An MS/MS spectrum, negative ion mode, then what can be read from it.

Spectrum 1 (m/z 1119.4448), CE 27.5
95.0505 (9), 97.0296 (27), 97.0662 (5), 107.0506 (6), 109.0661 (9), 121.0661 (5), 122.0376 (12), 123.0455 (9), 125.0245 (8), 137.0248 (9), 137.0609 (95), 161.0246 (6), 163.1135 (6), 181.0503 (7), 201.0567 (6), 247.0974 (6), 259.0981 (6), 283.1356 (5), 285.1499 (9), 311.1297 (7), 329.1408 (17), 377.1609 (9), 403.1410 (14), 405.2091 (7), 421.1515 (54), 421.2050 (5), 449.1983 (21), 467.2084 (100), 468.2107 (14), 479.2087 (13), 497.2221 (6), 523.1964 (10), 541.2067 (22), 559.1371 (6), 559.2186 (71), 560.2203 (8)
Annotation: Tentative composition C58H71O22-.
Annotated peaks: m/z 95.0505 C6H7O-; m/z 97.0296 C5H5O2-; m/z 97.0662 C6H9O-; m/z 107.0506 C7H7O-; m/z 109.0661 C7H9O-; m/z 121.0661 C8H9O-; m/z 122.0376 C7H6O2-•; m/z 123.0455 C7H7O2-; m/z 125.0245 C6H5O3-; m/z 137.0248 C7H5O3-; m/z 137.0609 C8H9O2-; m/z 161.0246 C9H5O3-; m/z 163.1135 C11H15O-; m/z 181.0503 C9H9O4-; m/z 201.0567 C12H9O3-; m/z 247.0974 C14H15O4-; m/z 259.0981 C15H15O4-; m/z 285.1499 C18H21O3-; m/z 311.1297 C19H19O4-; m/z 329.1408 C19H21O5-; m/z 377.1609 C20H25O7-; m/z 403.1410 C21H23O8-; m/z 405.2091 C26H29O4-; m/z 421.1515 C21H25O9-; m/z 449.1983 C27H29O6-; m/z 467.2084 C27H31O7-; m/z 479.2087 C28H31O7-

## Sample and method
Organism listed for the study: Schisandra chinensis
MS platform: Q Exactive
Project: Reference metabolome of Schisandra chinensis, several tissues, redundant spectra removed
